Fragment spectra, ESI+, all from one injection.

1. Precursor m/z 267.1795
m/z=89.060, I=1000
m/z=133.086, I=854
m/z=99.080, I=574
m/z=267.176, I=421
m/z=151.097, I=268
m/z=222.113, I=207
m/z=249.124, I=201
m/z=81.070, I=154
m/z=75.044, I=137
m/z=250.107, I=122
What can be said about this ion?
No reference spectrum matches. No formula scored well. Small ions: 151.097 C6H15O4+, 133.086 C6H13O3+, 99.080 C6H11O+, 89.060 C4H9O2+, 81.070 C6H9+, 75.044 C3H7O2+. Commonly read as 133.086 (polyethylene glycol unit), 89.060 (polyethylene glycol unit), though other structures fit. RT 3.6 min.

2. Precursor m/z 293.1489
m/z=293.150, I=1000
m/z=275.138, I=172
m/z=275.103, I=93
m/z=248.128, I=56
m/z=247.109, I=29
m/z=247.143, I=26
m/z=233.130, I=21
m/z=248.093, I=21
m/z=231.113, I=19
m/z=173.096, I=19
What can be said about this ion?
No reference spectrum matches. No formula scored well. RT 3.1 min.

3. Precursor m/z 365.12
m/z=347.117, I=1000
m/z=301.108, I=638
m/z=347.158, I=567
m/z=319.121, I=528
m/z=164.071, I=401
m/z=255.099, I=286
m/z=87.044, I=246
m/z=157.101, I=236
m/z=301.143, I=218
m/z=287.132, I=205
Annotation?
Probably not a sample metabolite as such: calcium adduct ion, CaC16H25N2O3S+. A better scan would help confirm this. RT 3.6 min.

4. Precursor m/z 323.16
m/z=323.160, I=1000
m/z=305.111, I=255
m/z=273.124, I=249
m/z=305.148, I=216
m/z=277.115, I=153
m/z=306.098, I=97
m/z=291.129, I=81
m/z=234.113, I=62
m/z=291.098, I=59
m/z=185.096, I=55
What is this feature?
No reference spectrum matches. No formula scored well. RT 3.3 min.

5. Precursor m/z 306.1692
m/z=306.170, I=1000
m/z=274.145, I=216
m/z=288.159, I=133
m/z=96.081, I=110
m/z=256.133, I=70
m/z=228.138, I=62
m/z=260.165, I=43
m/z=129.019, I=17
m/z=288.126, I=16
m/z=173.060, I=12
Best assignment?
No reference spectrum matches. No formula scored well. Small ions: 96.081 C6H10N+. RT 3.4 min.

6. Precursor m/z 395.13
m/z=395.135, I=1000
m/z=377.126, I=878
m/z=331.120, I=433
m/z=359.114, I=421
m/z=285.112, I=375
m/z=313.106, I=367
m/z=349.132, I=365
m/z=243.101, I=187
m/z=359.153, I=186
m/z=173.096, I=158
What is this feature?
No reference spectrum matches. No formula scored well. RT 3.6 min.

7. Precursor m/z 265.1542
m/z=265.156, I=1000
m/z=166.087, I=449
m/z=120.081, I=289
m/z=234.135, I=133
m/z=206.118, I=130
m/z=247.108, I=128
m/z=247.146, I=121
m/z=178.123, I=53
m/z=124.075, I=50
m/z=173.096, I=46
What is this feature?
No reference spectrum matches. No formula scored well. Small ions: 166.087 C9H12NO2+, 124.075 C7H10NO+, 120.081 C8H10N+. Commonly read as 120.081 (phenylalanine immonium), though other structures fit. RT 3.3 min.

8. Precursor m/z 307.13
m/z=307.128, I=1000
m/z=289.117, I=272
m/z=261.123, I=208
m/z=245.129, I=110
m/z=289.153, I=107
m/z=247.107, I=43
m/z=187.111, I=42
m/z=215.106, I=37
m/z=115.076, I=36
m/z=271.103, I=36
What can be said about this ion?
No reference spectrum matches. No formula scored well. Small ions: 115.076 C6H11O2+. RT 3.2 min.

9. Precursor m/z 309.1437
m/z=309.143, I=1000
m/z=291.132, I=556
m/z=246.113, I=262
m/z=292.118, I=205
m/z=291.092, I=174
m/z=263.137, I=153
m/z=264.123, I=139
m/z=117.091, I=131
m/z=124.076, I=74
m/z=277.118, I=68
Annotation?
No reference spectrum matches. No formula scored well. Small ions: 124.076 C7H10NO+, 117.091 C6H13O2+. RT 3.3 min.

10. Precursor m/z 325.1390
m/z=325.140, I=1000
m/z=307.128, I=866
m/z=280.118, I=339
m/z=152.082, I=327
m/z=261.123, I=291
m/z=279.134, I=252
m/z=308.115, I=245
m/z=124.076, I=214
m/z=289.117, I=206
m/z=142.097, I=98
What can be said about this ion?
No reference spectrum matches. No formula scored well. Small ions: 142.097 C6H12N3O+, 124.076 C7H10NO+. RT 3.0 min.

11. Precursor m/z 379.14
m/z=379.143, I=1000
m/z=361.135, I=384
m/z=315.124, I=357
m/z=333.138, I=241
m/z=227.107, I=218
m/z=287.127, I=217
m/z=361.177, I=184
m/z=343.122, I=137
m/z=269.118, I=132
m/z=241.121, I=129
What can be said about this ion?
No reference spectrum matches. No formula scored well. RT 3.7 min.

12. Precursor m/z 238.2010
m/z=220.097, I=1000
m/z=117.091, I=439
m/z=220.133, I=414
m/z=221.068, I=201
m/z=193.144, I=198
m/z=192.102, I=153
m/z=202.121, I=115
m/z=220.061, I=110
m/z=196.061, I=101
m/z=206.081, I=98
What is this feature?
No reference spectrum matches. No formula scored well. RT 3.3 min.

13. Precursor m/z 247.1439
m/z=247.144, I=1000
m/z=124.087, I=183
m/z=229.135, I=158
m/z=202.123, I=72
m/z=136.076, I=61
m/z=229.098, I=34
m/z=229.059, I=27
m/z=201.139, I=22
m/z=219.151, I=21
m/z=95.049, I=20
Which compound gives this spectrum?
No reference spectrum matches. No formula scored well. Small ions: 136.076 C8H10NO+, 124.087 C6H10N3+, 95.049 C6H7O+. Commonly read as 136.076 (tyrosine immonium), though other structures fit. RT 3.4 min.

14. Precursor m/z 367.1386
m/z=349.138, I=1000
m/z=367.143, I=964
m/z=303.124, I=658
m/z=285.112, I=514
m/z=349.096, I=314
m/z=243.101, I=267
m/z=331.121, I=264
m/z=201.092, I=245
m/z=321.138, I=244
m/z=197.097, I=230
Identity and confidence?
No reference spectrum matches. No formula scored well. RT 3.5 min.

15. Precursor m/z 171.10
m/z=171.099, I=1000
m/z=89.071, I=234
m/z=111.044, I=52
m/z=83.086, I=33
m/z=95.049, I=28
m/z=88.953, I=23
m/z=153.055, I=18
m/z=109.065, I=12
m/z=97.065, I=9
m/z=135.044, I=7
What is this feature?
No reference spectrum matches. No formula scored well. Small ions: 111.044 C6H7O2+, 109.065 C7H9O+, 95.049 C6H7O+, 83.086 C6H11+. RT 3.2 min.

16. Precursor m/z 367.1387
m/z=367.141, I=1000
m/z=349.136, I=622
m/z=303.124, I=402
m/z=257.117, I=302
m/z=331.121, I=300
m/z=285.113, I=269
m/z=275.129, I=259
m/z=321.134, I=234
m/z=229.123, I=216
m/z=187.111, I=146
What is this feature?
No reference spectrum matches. No formula scored well. RT 3.7 min.

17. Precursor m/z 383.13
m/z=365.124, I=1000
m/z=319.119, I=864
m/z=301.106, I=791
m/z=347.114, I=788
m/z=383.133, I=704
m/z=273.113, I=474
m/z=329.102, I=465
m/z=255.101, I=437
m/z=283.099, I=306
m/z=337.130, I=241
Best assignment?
Probably not a sample metabolite as such: calcium adduct ion, CaC18H28O4Cl+. RT 3.6 min.

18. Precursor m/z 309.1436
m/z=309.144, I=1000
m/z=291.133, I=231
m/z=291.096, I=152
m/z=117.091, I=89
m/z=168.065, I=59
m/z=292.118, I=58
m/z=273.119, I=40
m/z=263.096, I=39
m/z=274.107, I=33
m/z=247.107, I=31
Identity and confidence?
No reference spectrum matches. No formula scored well. Small ions: 168.065 C8H10NO3+, 117.091 C6H13O2+. RT 2.9 min.

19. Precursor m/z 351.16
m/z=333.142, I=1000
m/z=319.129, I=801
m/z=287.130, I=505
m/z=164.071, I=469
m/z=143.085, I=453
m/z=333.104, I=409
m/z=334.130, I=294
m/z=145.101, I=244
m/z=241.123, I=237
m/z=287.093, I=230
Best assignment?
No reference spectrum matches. No formula scored well. Small ions: 145.101 C11H13+, 143.085 C11H11+. RT 3.5 min.

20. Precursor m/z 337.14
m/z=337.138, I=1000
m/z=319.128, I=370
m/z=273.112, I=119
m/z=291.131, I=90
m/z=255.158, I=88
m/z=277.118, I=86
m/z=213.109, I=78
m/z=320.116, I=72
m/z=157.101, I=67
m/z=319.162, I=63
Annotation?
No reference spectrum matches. No formula scored well. Small ions: 157.101 C12H13+. RT 3.1 min.

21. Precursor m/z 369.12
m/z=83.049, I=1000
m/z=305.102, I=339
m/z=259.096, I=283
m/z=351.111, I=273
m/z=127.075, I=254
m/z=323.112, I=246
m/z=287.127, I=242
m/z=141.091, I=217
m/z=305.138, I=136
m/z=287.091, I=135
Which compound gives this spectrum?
Probably not a sample metabolite as such: calcium adduct ion, CaC14H23N3O6+. RT 3.6 min.

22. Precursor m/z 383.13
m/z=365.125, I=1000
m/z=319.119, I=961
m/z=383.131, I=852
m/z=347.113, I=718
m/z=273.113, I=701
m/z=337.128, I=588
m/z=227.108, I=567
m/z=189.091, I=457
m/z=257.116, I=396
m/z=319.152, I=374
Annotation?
Probably not a sample metabolite as such: calcium adduct ion, CaC18H28O4Cl+. RT 3.8 min.

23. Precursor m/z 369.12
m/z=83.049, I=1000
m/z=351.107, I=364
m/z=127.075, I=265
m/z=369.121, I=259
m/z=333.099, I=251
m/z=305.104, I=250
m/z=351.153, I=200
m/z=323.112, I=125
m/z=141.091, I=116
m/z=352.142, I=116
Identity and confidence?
Probably not a sample metabolite as such: calcium adduct ion, CaC14H23N3O6+. RT 3.4 min.

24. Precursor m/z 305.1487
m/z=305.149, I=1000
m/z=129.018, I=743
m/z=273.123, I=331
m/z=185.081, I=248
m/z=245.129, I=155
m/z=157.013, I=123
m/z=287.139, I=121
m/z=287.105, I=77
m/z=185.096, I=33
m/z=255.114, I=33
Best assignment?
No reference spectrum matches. No formula scored well. RT 3.3 min.

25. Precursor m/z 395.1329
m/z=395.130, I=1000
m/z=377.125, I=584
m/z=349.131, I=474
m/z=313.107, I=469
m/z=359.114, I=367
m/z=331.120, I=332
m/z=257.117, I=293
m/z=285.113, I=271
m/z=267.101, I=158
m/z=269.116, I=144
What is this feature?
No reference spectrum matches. No formula scored well. RT 3.9 min.

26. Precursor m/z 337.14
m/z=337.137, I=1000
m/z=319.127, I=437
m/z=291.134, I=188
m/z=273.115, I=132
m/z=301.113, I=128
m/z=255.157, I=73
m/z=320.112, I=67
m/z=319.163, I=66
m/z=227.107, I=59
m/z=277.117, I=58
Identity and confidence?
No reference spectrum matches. No formula scored well. RT 3.2 min.

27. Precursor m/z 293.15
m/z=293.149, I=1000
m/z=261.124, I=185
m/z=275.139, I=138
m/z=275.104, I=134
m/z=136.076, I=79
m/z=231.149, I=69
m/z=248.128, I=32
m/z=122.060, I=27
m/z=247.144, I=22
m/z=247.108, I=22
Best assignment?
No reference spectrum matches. No formula scored well. Small ions: 136.076 C8H10NO+, 122.060 C7H8NO+. Commonly read as 136.076 (tyrosine immonium), though other structures fit. RT 3.2 min.

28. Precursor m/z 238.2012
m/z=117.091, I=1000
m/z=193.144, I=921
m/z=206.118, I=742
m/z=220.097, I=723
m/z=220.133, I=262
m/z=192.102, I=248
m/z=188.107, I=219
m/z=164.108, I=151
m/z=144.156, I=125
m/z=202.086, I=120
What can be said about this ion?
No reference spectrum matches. No formula scored well. RT 3.4 min.

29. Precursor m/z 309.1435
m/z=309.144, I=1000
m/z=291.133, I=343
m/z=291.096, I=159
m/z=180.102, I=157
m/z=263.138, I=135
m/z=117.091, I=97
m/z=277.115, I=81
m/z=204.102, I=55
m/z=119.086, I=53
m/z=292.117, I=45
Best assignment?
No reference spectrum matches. No formula scored well. Small ions: 119.086 C9H11+. RT 3.2 min.

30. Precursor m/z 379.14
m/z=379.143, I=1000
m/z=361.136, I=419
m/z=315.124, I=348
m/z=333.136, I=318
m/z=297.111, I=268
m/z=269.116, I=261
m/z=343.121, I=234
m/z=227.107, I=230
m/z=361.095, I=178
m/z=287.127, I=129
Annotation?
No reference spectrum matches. No formula scored well. RT 3.9 min.

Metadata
Source given for the study: environmental samples
Mass spectrometer: Q Exactive
Preparation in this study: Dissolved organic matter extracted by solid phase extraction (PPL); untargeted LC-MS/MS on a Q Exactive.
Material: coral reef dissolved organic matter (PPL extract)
Extract: solid phase extraction PPL
Setting: coral reef incubation experiment
Study: Coral reef DOM - REACTOME Hawaii 2017
Repository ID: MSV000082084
